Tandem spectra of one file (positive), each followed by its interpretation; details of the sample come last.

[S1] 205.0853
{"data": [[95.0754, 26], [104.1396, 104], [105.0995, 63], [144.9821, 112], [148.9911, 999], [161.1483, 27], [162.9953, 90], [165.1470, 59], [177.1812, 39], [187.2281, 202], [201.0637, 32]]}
The ion is C12H13O3+. May be an in-source fragment. Some main peaks are unassigned, so the spectrum may be mixed. Observed at 9.4 min.

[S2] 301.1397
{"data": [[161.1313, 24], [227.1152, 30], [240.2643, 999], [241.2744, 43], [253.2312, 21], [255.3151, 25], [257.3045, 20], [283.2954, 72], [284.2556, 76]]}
The ion is C16H22NaO4+. This ion alone may not settle the call. Observed at 9.4 min.

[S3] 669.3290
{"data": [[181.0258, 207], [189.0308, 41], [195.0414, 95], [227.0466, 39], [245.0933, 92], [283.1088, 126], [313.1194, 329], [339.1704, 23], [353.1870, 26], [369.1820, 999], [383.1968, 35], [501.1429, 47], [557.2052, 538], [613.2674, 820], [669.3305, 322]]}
Losses from the precursor: C4H8 to 613.2674. Tentative formulas, best first: C41H46N2NaO5+, score 0.15. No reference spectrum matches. Observed at 9.6 min.

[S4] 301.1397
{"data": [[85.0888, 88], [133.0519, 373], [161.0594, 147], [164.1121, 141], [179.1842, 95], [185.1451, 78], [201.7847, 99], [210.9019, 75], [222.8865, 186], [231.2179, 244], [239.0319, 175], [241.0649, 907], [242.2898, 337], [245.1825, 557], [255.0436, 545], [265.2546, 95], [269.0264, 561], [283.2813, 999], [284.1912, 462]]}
The ion is C16H22NaO4+. This ion alone may not settle the call. Observed at 9.7 min.

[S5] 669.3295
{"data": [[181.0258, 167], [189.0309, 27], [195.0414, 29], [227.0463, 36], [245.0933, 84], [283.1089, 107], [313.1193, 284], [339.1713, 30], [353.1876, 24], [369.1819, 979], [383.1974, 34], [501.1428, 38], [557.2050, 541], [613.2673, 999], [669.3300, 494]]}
Losses from the precursor: C4H8 to 613.2673. Tentative formulas, best first: C34H55O9P2+, score 0.22. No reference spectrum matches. Observed at 9.7 min.

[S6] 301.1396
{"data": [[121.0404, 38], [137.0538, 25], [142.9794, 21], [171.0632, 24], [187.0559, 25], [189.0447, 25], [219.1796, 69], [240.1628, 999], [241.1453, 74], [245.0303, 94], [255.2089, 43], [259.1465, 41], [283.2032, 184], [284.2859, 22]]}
The ion is C16H22NaO4+. This ion alone may not settle the call. Observed at 9.9 min.

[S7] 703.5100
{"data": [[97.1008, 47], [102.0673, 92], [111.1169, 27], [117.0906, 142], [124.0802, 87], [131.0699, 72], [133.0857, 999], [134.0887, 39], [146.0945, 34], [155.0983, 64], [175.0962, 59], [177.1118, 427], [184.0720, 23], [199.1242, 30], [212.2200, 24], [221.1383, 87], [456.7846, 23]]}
Fragments with one fitting formula: 133.0857 C6H13O3+, 131.0699 C6H11O3+, 117.0906 C6H13O2+. Often a marker: 133.0857 (polyethylene glycol unit); isomers are possible. Tentative formulas, best first: C42H71O8+, score 0.17. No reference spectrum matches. Observed at 10.1 min.

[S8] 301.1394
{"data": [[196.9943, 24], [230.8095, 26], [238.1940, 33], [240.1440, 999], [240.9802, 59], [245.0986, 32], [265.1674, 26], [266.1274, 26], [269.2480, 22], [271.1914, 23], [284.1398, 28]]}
The ion is C16H22NaO4+. This ion alone may not settle the call. Observed at 10.1 min.

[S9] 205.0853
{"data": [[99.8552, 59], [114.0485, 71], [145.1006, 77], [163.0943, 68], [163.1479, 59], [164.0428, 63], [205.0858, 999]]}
C12H13O3+; most likely C12H12O3 as [M+H]+. No structure assigned. Observed at 10.1 min.

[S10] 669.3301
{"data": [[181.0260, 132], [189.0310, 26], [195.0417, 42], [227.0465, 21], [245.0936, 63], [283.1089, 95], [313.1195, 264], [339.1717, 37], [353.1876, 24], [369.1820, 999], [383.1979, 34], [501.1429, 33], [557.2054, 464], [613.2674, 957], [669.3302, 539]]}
Losses from the precursor: C4H8 to 613.2674. Tentative formulas, best first: C34H55O9P2+, score 0.18. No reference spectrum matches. Observed at 10.1 min.

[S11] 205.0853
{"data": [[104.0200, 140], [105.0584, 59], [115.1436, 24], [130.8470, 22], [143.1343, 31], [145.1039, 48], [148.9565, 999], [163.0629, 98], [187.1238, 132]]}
Ion formula probably C12H13O3+. A better scan would help confirm this. Some main peaks are unassigned, so the spectrum may be mixed. Observed at 10.3 min.

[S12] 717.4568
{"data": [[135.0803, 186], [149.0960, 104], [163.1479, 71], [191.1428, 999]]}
[M+NH4]+ of C42H57N3O6, probably Antioxidant TH-1790, Cc1cc(C(C)(C)C)c(O)c(C)c1Cn1c(=O)n(Cc2c(C)cc(C(C)(C)C)c(O)c2C)c(=O)n(Cc2c(C)cc(C(C)(C)C)c(O)c2C)c1=O. Estimated probability 0.82. Observed at 10.4 min.
Possible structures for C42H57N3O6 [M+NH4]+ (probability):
Antioxidant TH-1790, Cc1cc(C(C)(C)C)c(O)c(C)c1Cn1c(=O)n(Cc2c(C)cc(C(C)(C)C)c(O)c2C)c(=O)n(Cc2c(C)cc(C(C)(C)C)c(O)c2C)c1=O (0.82)
none of these (0.18)
Peak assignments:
135.0803 C9H11O+
149.0960 C10H13O+
163.1479 C12H19+
191.1428 C13H19O+

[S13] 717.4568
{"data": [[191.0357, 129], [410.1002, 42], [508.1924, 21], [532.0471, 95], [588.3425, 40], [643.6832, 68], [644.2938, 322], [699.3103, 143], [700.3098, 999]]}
Ion formula probably C42H61N4O6+. A better scan would help confirm this. Some main peaks are unassigned, so the spectrum may be mixed. Observed at 10.4 min.

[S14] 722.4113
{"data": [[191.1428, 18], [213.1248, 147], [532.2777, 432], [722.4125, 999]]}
Tentatively Antioxidant TH-1790, Cc1cc(C(C)(C)C)c(O)c(C)c1Cn1c(=O)n(Cc2c(C)cc(C(C)(C)C)c(O)c2C)c(=O)n(Cc2c(C)cc(C(C)(C)C)c(O)c2C)c1=O (C42H57N3O6, [M+Na]+). Class: Benzene and substituted derivatives. Estimated probability 0.57. Observed at 10.5 min.
Possible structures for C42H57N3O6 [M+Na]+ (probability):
Antioxidant TH-1790, Cc1cc(C(C)(C)C)c(O)c(C)c1Cn1c(=O)n(Cc2c(C)cc(C(C)(C)C)c(O)c2C)c(=O)n(Cc2c(C)cc(C(C)(C)C)c(O)c2C)c1=O (0.57)
CCc1cc(Cn2c(=O)n(Cc3cc(CC)c(O)c(C(C)(C)C)c3)c(=O)n(Cc3cc(CC)c(O)c(C(C)(C)C)c3)c2=O)cc(C(C)(C)C)c1O (0.04)
CC(C)c1cc(Cn2c(=O)n(Cc3cc(C(C)C)c(O)c(C(C)C)c3)c(=O)n(Cc3cc(C(C)C)c(O)c(C(C)C)c3)c2=O)cc(C(C)C)c1O (0.04)
none of these (0.35)
Peak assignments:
191.1428 C13H19O+
213.1248 C13H18NaO+
722.4125 C42H57N3NaO6+ (precursor)

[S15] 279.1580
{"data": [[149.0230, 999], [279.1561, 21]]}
C16H23O4+; most likely C16H22O4 as [M+H]+. No structure assigned. Class: Benzene and substituted derivatives. Estimated probability 0.81. Observed at 10.5 min.
Possible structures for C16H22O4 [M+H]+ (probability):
Dibutyl phthalate, CCCCOC(=O)c1ccccc1C(=O)OCCCC (0.27)
Diisobutyl phthalate, CC(C)COC(=O)c1ccccc1C(=O)OCC(C)C (0.07)
Octyl hydrogen phthalate, CCCCCCCCOC(=O)c1ccccc1C(=O)O (0.07)
none of these (0.59)
Peak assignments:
149.0230 C8H5O3+ (loss of C8H18O)
279.1561 C16H23O4+ (precursor)

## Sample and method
MS platform: LTQ Velos ETD
Run type: pooled QC
Method: LC-MS/MS lipidomics, positive mode
Title: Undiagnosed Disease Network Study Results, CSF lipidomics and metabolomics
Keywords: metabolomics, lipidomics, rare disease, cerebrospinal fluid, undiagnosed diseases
